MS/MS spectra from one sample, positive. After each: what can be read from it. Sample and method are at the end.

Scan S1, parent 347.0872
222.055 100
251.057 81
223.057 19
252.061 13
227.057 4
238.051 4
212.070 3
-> Tentatively COC(=O)c1c(C)nc(CO)c(C(=O)O)c1-c1ccccc1[N+](=O)[O-] or a related isomer (C16H14N2O7, [M+H]+). Likely class: Benzene and substituted derivatives. Observed at 228 s.
Annotated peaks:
  m/z 251.057 C15H9NO3+•
  m/z 222.055 C14H8NO2+
Ranked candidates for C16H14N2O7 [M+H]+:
  COC(=O)c1c(C)nc(CO)c(C(=O)O)c1-c1ccccc1[N+](=O)[O-] 35%
  COC(=O)c1c(C)nc(CO)c(C(=O)O)c1-c1cccc([N+](=O)[O-])c1 (in silico) 4%
  none of these 61%

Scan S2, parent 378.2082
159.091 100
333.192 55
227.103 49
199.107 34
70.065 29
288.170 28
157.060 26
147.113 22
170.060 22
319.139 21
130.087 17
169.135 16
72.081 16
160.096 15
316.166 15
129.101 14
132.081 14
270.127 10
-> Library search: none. Formula: undetermined. Fragments with one fitting formula: 159.091 C10H11N2+, 157.060 C6H9N2O3+, 130.087 C6H12NO2+, 72.081 C4H10N+, 70.065 C4H8N+. Often a marker: 159.091 (tryptophan immonium), 70.065 (proline immonium); isomers are possible. Observed at 198 s.

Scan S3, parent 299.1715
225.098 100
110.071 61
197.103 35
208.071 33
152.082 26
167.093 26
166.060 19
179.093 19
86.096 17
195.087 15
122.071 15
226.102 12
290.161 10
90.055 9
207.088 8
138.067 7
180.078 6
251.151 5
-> Tentative composition C13H23N4O4+. Observed at 197 s.
Annotated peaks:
  m/z 251.151 C12H19N4O2+
  m/z 225.098 C9H13N4O3+
  m/z 197.103 C8H13N4O2+
  m/z 195.087 C8H11N4O2+
  m/z 179.093 C8H11N4O+
  m/z 167.093 C7H11N4O+
  m/z 166.060 C7H8N3O2+
  m/z 152.082 C7H10N3O+
  m/z 138.067 C6H8N3O+
  m/z 122.071 C6H8N3+
  m/z 110.071 C5H8N3+
  m/z 90.055 C3H8NO2+
  m/z 86.096 C5H12N+

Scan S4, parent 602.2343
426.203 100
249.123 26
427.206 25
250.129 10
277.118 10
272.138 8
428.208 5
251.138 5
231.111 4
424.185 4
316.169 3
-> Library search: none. Formula candidates: C29H36N3O11+, score 0.13. Mass differences fit C6H8O6 to 426.203. Observed at 254 s.

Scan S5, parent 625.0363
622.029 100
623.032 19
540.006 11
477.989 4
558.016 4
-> Likely inorganic or metal-containing ion. This scan alone may not settle the call. Observed at 9 s.

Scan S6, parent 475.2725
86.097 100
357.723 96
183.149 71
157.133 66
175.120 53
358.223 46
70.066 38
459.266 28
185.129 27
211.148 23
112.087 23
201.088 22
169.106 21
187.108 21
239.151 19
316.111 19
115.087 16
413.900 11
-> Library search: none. Formula: undetermined. Fragments with one fitting formula: 157.133 C8H17N2O+, 86.097 C5H12N+. Often a marker: 86.097 (leucine or isoleucine immonium); isomers are possible. Observed at 227 s.

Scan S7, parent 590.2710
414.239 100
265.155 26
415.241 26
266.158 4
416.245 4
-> Tentatively Cc1cccc(C)c1NC(=O)CN1CCN(CC(O)COc2ccccc2OC2OC(C(=O)O)C(O)C(O)C2O)CC1 or a related isomer (C29H39N3O10, [M+H]+). Observed at 232 s.
Annotated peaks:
  m/z 414.239 C23H32N3O4+
  m/z 265.155 C14H21N2O3+
Ranked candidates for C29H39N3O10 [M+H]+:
  Cc1cccc(C)c1NC(=O)CN1CCN(CC(O)COc2ccccc2OC2OC(C(=O)O)C(O)C(O)C2O)CC1 61%
  Cc1cccc(C)c1NC(=O)CN1CCN(CC(COc2ccccc2O)OC2OC(C(=O)O)C(O)C(O)C2O)CC1 (in silico) 3%
  none of these 36%

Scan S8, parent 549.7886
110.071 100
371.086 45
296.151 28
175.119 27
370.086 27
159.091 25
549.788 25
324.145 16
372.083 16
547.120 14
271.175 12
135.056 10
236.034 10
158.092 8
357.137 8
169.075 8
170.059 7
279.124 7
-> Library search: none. Formula: undetermined. Fragments with one fitting formula: 159.091 C10H11N2+, 158.092 C6H12N3O2+, 110.071 C5H8N3+. Often a marker: 159.091 (tryptophan immonium), 110.071 (histidine immonium); isomers are possible. Observed at 222 s.

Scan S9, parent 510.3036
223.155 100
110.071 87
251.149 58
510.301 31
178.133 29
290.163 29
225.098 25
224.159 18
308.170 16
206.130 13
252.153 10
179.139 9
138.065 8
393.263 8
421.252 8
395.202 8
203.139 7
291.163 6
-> Tentatively CC(C)CC(NC(=O)CNC(=O)C(CC(C)C)NC(=O)C(N)Cc1cnc[nH]1)C(=O)NC(C)C(=O)O or a related isomer (C23H39N7O6, [M+H]+). Likely class: Polypeptides. Observed at 198 s.
Annotated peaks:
  m/z 510.301 C23H40N7O6+ precursor
  m/z 395.202 C17H27N6O5+
  m/z 308.170 C14H22N5O3+
  m/z 290.163 C16H22N2O3+•
  m/z 225.098 C9H13N4O3+
  m/z 223.155 C11H19N4O+
  m/z 206.130 C13H18O2+•
  m/z 203.139 C9H19N2O3+
  m/z 178.133 C10H16N3+
  m/z 138.065 C6H8N3O+
  m/z 110.071 C5H8N3+
Ranked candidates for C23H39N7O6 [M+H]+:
  CC(C)CC(NC(=O)CNC(=O)C(CC(C)C)NC(=O)C(N)Cc1cnc[nH]1)C(=O)NC(C)C(=O)O 32%
  CCC(C)C(NC(=O)C(N)Cc1cnc[nH]1)C(=O)NCC(=O)NC(CC(C)C)C(=O)NC(C)C(=O)O (in silico) 3%
  none of these 65%

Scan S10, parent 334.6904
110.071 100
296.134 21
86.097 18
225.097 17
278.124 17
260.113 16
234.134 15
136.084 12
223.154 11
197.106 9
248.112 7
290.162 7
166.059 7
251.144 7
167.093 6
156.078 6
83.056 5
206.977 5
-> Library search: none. Formula: undetermined. Fragments with one fitting formula: 110.071 C5H8N3+, 86.097 C5H12N+. Often a marker: 110.071 (histidine immonium), 86.097 (leucine or isoleucine immonium); isomers are possible. Observed at 201 s.

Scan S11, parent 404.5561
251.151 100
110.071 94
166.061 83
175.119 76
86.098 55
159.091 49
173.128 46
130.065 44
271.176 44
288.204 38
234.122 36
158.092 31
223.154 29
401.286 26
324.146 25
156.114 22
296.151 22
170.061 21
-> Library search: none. Formula: undetermined. Fragments with one fitting formula: 173.128 C8H17N2O2+, 159.091 C10H11N2+, 158.092 C6H12N3O2+, 130.065 C9H8N+, 110.071 C5H8N3+. Often a marker: 159.091 (tryptophan immonium), 130.065 (indole methylene), 110.071 (histidine immonium); isomers are possible. Observed at 238 s.

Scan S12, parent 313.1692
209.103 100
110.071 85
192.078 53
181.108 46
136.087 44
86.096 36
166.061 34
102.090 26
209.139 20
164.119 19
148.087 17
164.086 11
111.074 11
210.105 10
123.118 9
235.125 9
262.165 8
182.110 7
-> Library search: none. Formula: undetermined. Fragments with one fitting formula: 136.087 C7H10N3+, 110.071 C5H8N3+, 86.096 C5H12N+. Often a marker: 110.071 (histidine immonium), 86.096 (leucine or isoleucine immonium); isomers are possible. Observed at 184 s.

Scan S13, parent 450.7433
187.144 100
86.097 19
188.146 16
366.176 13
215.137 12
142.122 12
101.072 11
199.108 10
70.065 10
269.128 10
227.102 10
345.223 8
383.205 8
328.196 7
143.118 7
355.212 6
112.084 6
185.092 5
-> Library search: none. Formula: undetermined. Fragments with one fitting formula: 143.118 C7H15N2O+, 86.097 C5H12N+, 70.065 C4H8N+. Often a marker: 86.097 (leucine or isoleucine immonium); isomers are possible. Observed at 212 s.

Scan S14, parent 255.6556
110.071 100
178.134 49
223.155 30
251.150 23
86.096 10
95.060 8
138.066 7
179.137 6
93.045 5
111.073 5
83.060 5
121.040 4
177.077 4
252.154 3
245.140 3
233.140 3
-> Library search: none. Formula: undetermined. Observed at 196 s.

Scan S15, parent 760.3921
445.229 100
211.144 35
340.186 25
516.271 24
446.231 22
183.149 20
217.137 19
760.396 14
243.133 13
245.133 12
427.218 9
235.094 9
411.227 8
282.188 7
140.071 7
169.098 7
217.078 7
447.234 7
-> C33H58N7O11S+; most likely C33H57N7O11S as [M+H]+. No structure assigned. Likely class: Polypeptides. Observed at 237 s.
Annotated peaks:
  m/z 760.396 C33H58N7O11S+ precursor
  m/z 445.229 C19H33N4O8+
  m/z 340.186 C16H26N3O5+
  m/z 245.133 C19H17+
  m/z 243.133 C11H19N2O4+
  m/z 235.094 C9H11N6O2+
  m/z 217.137 C10H21N2OS+
  m/z 211.144 C11H19N2O2+
  m/z 183.149 C10H19N2O+
  m/z 140.071 C7H10NO2+

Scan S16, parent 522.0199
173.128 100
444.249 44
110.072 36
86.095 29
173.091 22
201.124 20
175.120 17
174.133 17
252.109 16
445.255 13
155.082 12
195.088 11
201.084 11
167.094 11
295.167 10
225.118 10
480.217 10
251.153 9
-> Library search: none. Formula: undetermined. Fragments with one fitting formula: 173.128 C8H17N2O2+, 173.091 C7H13N2O3+. Observed at 243 s.

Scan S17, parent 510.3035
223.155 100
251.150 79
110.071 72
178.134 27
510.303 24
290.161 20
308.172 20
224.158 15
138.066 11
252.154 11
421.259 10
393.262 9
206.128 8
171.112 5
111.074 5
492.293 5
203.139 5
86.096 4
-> Tentatively CC(C)CC(NC(=O)CNC(=O)C(CC(C)C)NC(=O)C(N)Cc1cnc[nH]1)C(=O)NC(C)C(=O)O or a related isomer (C23H39N7O6, [M+H]+). Likely class: Polypeptides. Observed at 195 s.
Annotated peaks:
  m/z 510.303 C23H40N7O6+ precursor
  m/z 492.293 C23H38N7O5+
  m/z 308.172 C14H22N5O3+
  m/z 290.161 C14H20N5O2+
  m/z 251.150 C12H19N4O2+
  m/z 223.155 C11H19N4O+
  m/z 206.128 C11H16N3O+
  m/z 203.139 C9H19N2O3+
  m/z 178.134 C10H16N3+
  m/z 171.112 C8H15N2O2+
  m/z 138.066 C6H8N3O+
  m/z 110.071 C5H8N3+
Ranked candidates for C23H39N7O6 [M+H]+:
  CC(C)CC(NC(=O)CNC(=O)C(CC(C)C)NC(=O)C(N)Cc1cnc[nH]1)C(=O)NC(C)C(=O)O 32%
  CCC(C)C(NC(=O)C(N)Cc1cnc[nH]1)C(=O)NCC(=O)NC(CC(C)C)C(=O)NC(C)C(=O)O (in silico) 3%
  none of these 65%

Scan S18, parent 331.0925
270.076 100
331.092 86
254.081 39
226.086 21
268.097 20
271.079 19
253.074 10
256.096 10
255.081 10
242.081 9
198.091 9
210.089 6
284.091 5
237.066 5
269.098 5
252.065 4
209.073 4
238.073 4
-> [M+H]+ of C16H14N2O6, probably COC(=O)c1c(C)nc(C)c(C(=O)O)c1-c1ccccc1[N+](=O)[O-]. Observed at 209 s.
Annotated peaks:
  m/z 331.092 C16H15N2O6+ precursor
  m/z 270.076 C15H12NO4+
  m/z 256.096 C15H14NO3+
  m/z 254.081 C15H12NO3+
  m/z 252.065 C15H10NO3+
  m/z 242.081 C14H12NO3+
  m/z 237.066 C14H9N2O2+
  m/z 226.086 C14H12NO2+
  m/z 198.091 C13H12NO+
Ranked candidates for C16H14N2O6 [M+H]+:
  COC(=O)c1c(C)nc(C)c(C(=O)O)c1-c1ccccc1[N+](=O)[O-] 73%
  none of these 27%

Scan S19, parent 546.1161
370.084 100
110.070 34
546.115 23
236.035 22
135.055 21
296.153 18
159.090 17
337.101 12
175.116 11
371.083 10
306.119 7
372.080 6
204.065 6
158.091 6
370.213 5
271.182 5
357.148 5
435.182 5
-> C22H23F3N3O8S+; most likely C22H22F3N3O8S as [M+H]+. No structure assigned. Observed at 224 s.
Annotated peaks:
  m/z 546.115 C22H23F3N3O8S+ precursor
  m/z 175.116 C9H19OS+
  m/z 135.055 C7H7N2O+
Ranked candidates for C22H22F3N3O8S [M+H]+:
  Cc1c(OCC(F)(F)F)ccnc1CSc1nc2ccc(OC3OC(C(=O)O)C(O)C(O)C3O)cc2[nH]1 45%
  Cc1c(OCC(F)(F)F)ccnc1CSc1nc2c(OC3OC(C(=O)O)C(O)C(O)C3O)cccc2[nH]1 (in silico) 4%
  Cc1c(OCC(F)(F)F)ccnc1CSc1nc2c(O)cccc2n1C1OC(C(=O)O)C(O)C(O)C1O (in silico) 3%
  none of these 48%

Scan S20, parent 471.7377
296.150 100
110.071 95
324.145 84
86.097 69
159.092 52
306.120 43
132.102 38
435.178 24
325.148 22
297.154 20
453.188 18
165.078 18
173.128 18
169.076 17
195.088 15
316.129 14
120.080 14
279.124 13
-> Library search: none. Formula: undetermined. Fragments with one fitting formula: 159.092 C10H11N2+, 132.102 C6H14NO2+, 120.080 C8H10N+, 110.071 C5H8N3+, 86.097 C5H12N+. Often a marker: 159.092 (tryptophan immonium), 110.071 (histidine immonium), 86.097 (leucine or isoleucine immonium); isomers are possible. Observed at 240 s.

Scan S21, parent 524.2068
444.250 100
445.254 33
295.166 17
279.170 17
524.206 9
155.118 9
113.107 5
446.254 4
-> Tentatively COc1cccc(OS(=O)(=O)O)c1OCC(O)CN1CCN(CC(=O)Nc2c(C)cccc2C)CC1 or a related isomer (C24H33N3O8S, [M+H]+). Observed at 235 s.
Annotated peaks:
  m/z 524.206 C24H34N3O8S+ precursor
  m/z 444.250 C24H34N3O5+
  m/z 295.166 C15H23N2O4+
  m/z 279.170 C15H23N2O3+
  m/z 155.118 C8H15N2O+
  m/z 113.107 C6H13N2+
Ranked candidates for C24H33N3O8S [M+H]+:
  COc1cccc(OS(=O)(=O)O)c1OCC(O)CN1CCN(CC(=O)Nc2c(C)cccc2C)CC1 8%
  COc1cc(OS(=O)(=O)O)ccc1OCC(O)CN1CCN(CC(=O)Nc2c(C)cccc2C)CC1 7%
  COc1ccc(OS(=O)(=O)O)cc1OCC(O)CN1CCN(CC(=O)Nc2c(C)cccc2C)CC1 5%
  COc1ccc(O)c(OCC(CN2CCN(CC(=O)Nc3c(C)cccc3C)CC2)OS(=O)(=O)O)c1 (in silico) 3%
  none of these 77%

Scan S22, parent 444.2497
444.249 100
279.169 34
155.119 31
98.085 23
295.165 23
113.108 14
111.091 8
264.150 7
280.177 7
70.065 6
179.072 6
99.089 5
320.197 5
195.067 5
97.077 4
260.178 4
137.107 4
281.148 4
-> Tentatively COc1ccccc1OCC(O)CN1CCN(CC(=O)Nc2c(C)ccc(O)c2C)CC1 or a related isomer (C24H33N3O5, [M+H]+). Observed at 238 s.
Annotated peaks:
  m/z 444.249 C24H34N3O5+ precursor
  m/z 320.197 C17H26N3O3+
  m/z 295.165 C15H23N2O4+
  m/z 281.148 C14H21N2O4+
  m/z 280.177 C15H24N2O3+•
  m/z 279.169 C15H23N2O3+
  m/z 264.150 C17H18N3+
  m/z 260.178 C17H24O2+•
  m/z 195.067 C13H9NO+•
  m/z 179.072 C13H9N+•
  m/z 155.119 C8H15N2O+
  m/z 137.107 C8H13N2+
  m/z 111.091 C6H11N2+
  m/z 70.065 C4H8N+

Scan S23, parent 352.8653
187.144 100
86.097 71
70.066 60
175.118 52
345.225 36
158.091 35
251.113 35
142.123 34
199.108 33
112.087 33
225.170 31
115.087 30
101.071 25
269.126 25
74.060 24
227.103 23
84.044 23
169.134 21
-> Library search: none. Formula: undetermined. Fragments with one fitting formula: 142.123 C8H16NO+, 115.087 C5H11N2O+, 112.087 C5H10N3+, 101.071 C4H9N2O+, 86.097 C5H12N+, 84.044 C4H6NO+, 74.060 C3H8NO+. Often a marker: 86.097 (leucine or isoleucine immonium), 84.044 (glutamate or glutamine fragment); isomers are possible. Observed at 204 s.

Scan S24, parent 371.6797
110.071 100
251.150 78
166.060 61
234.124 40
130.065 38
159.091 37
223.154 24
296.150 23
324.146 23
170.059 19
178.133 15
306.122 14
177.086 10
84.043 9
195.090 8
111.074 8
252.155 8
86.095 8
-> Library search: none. Formula: undetermined. Fragments with one fitting formula: 159.091 C10H11N2+, 130.065 C9H8N+, 110.071 C5H8N3+. Often a marker: 159.091 (tryptophan immonium), 130.065 (indole methylene), 110.071 (histidine immonium); isomers are possible. Observed at 207 s.

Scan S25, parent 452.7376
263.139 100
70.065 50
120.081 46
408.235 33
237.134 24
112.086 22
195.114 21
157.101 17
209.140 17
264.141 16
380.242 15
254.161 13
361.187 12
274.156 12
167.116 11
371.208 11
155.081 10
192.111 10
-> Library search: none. Formula: undetermined. Fragments with one fitting formula: 157.101 C12H13+, 155.081 C7H11N2O2+, 120.081 C8H10N+, 112.086 C5H10N3+, 70.065 C4H8N+. Often a marker: 120.081 (phenylalanine immonium), 70.065 (proline immonium); isomers are possible. Observed at 241 s.

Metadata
Species: Homo sapiens
Acquired on: maXis
Sample metadata: material: blood plasma; mdd onset: After HIV; clinical group: HIV+, Lifetime MDD
Dataset: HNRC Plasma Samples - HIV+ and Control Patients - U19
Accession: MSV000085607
